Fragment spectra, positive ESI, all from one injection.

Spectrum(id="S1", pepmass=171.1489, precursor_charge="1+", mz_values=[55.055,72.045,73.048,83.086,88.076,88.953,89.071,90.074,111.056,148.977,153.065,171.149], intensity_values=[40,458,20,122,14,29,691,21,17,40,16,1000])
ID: Likely formula C9H18N2O ([M+H]+, ion C9H19N2O+). Confidence 0.89. Elutes at 12.7 min.
Chance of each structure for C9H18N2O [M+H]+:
  3-Cyclohexyl-1,1-dimethylurea, CN(C)C(=O)NC1CCCCC1: 0.14
  something else: 0.86
Fragment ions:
  55.055 C4H7+
  72.045 C3H6NO+
  83.086 C6H11+
  89.071 C3H9N2O+
  171.149 precursor

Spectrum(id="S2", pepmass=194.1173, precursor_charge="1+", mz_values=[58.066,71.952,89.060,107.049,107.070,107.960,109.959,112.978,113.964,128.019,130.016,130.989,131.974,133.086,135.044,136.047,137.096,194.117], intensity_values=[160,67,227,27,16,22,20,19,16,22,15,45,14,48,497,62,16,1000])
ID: The ion is C11H16NO2+. This scan alone may not settle the call. Confidence 0.97. Elutes at 12.7 min.
Chance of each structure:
  (3-carboxyphenyl)methyl-trimethylazanium, C[N+](C)(C)Cc1cccc(C(=O)O)c1 as [M]+: 0.20
  (4-carboxyphenyl)methyl-trimethylazanium, C[N+](C)(C)Cc1ccc(C(=O)O)cc1 as [M]+: 0.15
  1,3-Benzodioxolylbutanamine, CCC(N)Cc1ccc2c(c1)OCO2 as [M+H]+: 0.10
  something else: 0.55
Fragment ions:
  58.066 C3H8N+
  107.049 C7H7O+
  135.044 C8H7O2+
  194.117 precursor

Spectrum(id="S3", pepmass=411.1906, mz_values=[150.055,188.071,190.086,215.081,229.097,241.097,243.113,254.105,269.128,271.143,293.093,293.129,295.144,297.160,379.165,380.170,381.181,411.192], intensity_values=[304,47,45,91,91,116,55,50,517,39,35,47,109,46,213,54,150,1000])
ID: Likely formula C23H26N2O5 ([M+H]+, ion C23H27N2O5+). Confidence 0.86. Elutes at 12.7 min.
Fragment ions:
  150.055 C8H8NO2+
  188.071 C11H10NO2+
  190.086 C11H12NO2+
  215.081 C12H11N2O2+
  229.097 C13H13N2O2+
  241.097 C14H13N2O2+
  243.113 C14H15N2O2+
  269.128 C16H17N2O2+
  271.143 C16H19N2O2+
  293.093 C17H13N2O3+
  293.129 C18H17N2O2+
  295.144 C18H19N2O2+
  297.160 C18H21N2O2+
  379.165 C22H23N2O4+
  381.181 C22H25N2O4+
  411.192 precursor

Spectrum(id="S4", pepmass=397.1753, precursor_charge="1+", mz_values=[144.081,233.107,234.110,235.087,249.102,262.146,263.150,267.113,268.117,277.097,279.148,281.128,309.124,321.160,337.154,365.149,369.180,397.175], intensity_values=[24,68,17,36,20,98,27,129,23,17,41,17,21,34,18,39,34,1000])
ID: Likely formula C22H24N2O5 ([M+H]+, ion C22H25N2O5+). Confidence 0.80. Elutes at 12.7 min.
Fragment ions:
  144.081 C10H10N+
  233.107 C16H13N2+
  235.087 C15H11N2O+
  249.102 C16H13N2O+
  262.146 C18H18N2+•
  267.113 C16H15N2O2+
  277.097 C17H13N2O2+
  279.148 C18H19N2O+
  281.128 C17H17N2O2+
  309.124 C18H17N2O3+
  321.160 C20H21N2O2+
  337.154 C20H21N2O3+
  365.149 C21H21N2O4+
  369.180 C21H25N2O4+
  397.175 precursor

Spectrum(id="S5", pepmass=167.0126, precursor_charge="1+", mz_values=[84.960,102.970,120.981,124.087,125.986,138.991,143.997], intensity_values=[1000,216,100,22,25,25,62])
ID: Reads as inorganic or metal-containing ion. Confidence 0.80. Elutes at 12.7 min.

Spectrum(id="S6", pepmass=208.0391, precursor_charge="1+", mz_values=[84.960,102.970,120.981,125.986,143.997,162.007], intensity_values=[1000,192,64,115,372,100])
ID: Probably not a sample metabolite as such: calcium adduct ion, CaC7H10N3O2+. Confidence 0.80. Elutes at 12.7 min.

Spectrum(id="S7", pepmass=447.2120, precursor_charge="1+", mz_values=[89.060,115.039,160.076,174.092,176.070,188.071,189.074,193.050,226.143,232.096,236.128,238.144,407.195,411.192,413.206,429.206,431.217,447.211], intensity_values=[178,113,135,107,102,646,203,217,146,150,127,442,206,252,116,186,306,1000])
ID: Best ion formula, uncertain: C23H31N2O7+. Confidence 0.57. Elutes at 12.8 min.
Fragment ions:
  89.060 C4H9O2+
  115.039 C5H7O3+
  160.076 C10H10NO+
  174.092 C11H12NO+
  176.070 C10H10NO2+
  188.071 C11H10NO2+
  193.050 C10H9O4+
  226.143 C12H20NO3+
  232.096 C13H14NO3+
  236.128 C13H18NO3+
  238.144 C13H20NO3+
  407.195 C21H29NO7+•
  411.192 C23H27N2O5+
  447.211 precursor

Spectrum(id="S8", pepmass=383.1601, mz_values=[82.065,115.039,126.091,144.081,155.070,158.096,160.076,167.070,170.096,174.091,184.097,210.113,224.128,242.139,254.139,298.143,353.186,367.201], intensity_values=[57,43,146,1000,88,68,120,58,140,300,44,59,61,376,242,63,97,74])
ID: Likely formula C21H22N2O5 ([M+H]+, ion C21H23N2O5+). Confidence 0.78. Elutes at 12.8 min.
Fragment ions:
  82.065 C5H8N+
  115.039 C5H7O3+
  126.091 C7H12NO+
  144.081 C10H10N+
  155.070 C8H11O3+
  158.096 C11H12N+
  160.076 C10H10NO+
  167.070 C9H11O3+
  170.096 C12H12N+
  174.091 C11H12NO+
  184.097 C9H14NO3+
  210.113 C11H16NO3+
  224.128 C12H18NO3+
  298.143 C18H20NO3+

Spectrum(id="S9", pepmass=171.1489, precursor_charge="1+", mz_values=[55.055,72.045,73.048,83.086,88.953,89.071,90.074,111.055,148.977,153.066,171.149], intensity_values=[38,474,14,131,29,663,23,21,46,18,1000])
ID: Likely formula C9H18N2O ([M+H]+, ion C9H19N2O+). Confidence 0.89. Elutes at 12.8 min.
Chance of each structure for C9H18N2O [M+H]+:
  3-Cyclohexyl-1,1-dimethylurea, CN(C)C(=O)NC1CCCCC1: 0.14
  something else: 0.86
Fragment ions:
  55.055 C4H7+
  72.045 C3H6NO+
  83.086 C6H11+
  89.071 C3H9N2O+
  171.149 precursor

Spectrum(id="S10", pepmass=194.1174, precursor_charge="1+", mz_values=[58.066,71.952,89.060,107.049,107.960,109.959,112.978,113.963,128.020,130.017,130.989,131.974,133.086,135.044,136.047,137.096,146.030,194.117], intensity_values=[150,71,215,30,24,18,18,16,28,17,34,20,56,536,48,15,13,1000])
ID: Best ion formula, uncertain: C11H16NO2+. The call may need more than this one scan. Confidence 0.82. Elutes at 12.8 min.
Chance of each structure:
  (4-carboxyphenyl)methyl-trimethylazanium, C[N+](C)(C)Cc1ccc(C(=O)O)cc1 as [M]+: 0.18
  (3-carboxyphenyl)methyl-trimethylazanium, C[N+](C)(C)Cc1cccc(C(=O)O)c1 as [M]+: 0.13
  1,3-Benzodioxolylbutanamine, CCC(N)Cc1ccc2c(c1)OCO2 as [M+H]+: 0.04
  something else: 0.65
Fragment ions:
  58.066 C3H8N+
  107.049 C7H7O+
  135.044 C8H7O2+
  194.117 precursor

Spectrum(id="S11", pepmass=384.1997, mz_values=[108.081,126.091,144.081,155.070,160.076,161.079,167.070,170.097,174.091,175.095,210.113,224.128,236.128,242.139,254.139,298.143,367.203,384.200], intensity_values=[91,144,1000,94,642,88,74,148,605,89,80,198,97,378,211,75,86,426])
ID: Likely formula C22H26N2O4 ([M+H]+, ion C22H27N2O4+). The selected precursor is its M+1 isotope peak. Confidence 0.81. Elutes at 12.8 min.

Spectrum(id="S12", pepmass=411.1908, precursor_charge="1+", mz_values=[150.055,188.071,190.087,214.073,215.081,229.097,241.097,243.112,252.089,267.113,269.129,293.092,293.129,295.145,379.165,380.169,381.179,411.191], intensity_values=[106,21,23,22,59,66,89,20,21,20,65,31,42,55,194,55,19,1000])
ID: Likely formula C23H26N2O5 ([M+H]+, ion C23H27N2O5+). Confidence 0.84. Elutes at 12.8 min.
Fragment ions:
  150.055 C8H8NO2+
  188.071 C11H10NO2+
  190.087 C11H12NO2+
  214.073 C12H10N2O2+•
  215.081 C12H11N2O2+
  229.097 C13H13N2O2+
  241.097 C14H13N2O2+
  243.112 C14H15N2O2+
  252.089 C15H12N2O2+•
  267.113 C16H15N2O2+
  269.129 C16H17N2O2+
  293.092 C17H13N2O3+
  293.129 C18H17N2O2+
  295.145 C18H19N2O2+
  379.165 C22H23N2O4+
  411.191 precursor

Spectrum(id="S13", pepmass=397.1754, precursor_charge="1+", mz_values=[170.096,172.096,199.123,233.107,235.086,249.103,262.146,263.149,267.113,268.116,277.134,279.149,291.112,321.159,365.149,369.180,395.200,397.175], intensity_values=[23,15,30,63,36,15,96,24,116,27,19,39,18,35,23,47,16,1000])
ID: Likely formula C22H24N2O5 ([M+H]+, ion C22H25N2O5+). Confidence 0.79. Elutes at 12.8 min.
Fragment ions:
  170.096 C12H12N+
  172.096 C8H14NO3+
  199.123 C13H15N2+
  233.107 C16H13N2+
  235.086 C15H11N2O+
  249.103 C16H13N2O+
  262.146 C18H18N2+•
  267.113 C16H15N2O2+
  277.134 C18H17N2O+
  279.149 C18H19N2O+
  291.112 C18H15N2O2+
  321.159 C20H21N2O2+
  365.149 C21H21N2O4+
  369.180 C21H25N2O4+
  397.175 precursor

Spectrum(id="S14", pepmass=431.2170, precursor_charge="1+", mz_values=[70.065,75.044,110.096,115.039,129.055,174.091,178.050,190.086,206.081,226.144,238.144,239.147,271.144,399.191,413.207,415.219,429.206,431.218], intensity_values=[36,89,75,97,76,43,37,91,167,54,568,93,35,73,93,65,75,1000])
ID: [M+H]+ of C23H30N2O6; a weak lead is CCC1CN2CCC3(OO)C(=Nc4cccc(OC)c43)C2CC1C(=COC)C(=O)OC or something close to it. Confidence 0.50. Elutes at 12.8 min.
Fragment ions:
  70.065 C4H8N+
  75.044 C3H7O2+
  110.096 C7H12N+
  115.039 C5H7O3+
  129.055 C6H9O3+
  174.091 C11H12NO+
  178.050 C9H8NO3+
  190.086 C11H12NO2+
  206.081 C11H12NO3+
  226.144 C12H20NO3+
  238.144 C13H20NO3+
  271.144 C16H19N2O2+
  399.191 C22H27N2O5+
  413.207 C23H29N2O5+
  431.218 precursor

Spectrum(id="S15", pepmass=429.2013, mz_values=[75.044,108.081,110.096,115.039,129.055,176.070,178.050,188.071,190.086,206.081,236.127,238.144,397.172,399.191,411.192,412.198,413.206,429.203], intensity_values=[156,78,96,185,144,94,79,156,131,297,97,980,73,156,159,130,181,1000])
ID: Likely formula C23H28N2O6 ([M+H]+, ion C23H29N2O6+). Confidence 0.85. Elutes at 12.8 min.
Fragment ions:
  75.044 C3H7O2+
  108.081 C7H10N+
  110.096 C7H12N+
  115.039 C5H7O3+
  129.055 C6H9O3+
  176.070 C10H10NO2+
  178.050 C9H8NO3+
  188.071 C11H10NO2+
  190.086 C11H12NO2+
  206.081 C11H12NO3+
  236.127 C13H18NO3+
  238.144 C13H20NO3+
  399.191 C22H27N2O5+
  411.192 C23H27N2O5+
  412.198 C23H28N2O5+•
  429.203 precursor

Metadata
Organism or sample type: Mitragyna speciosa
Mass spectrometer: Q Exactive Plus
Method: positive mode, Q Exactive Plus
Material: leaf
Strain: red vein
Data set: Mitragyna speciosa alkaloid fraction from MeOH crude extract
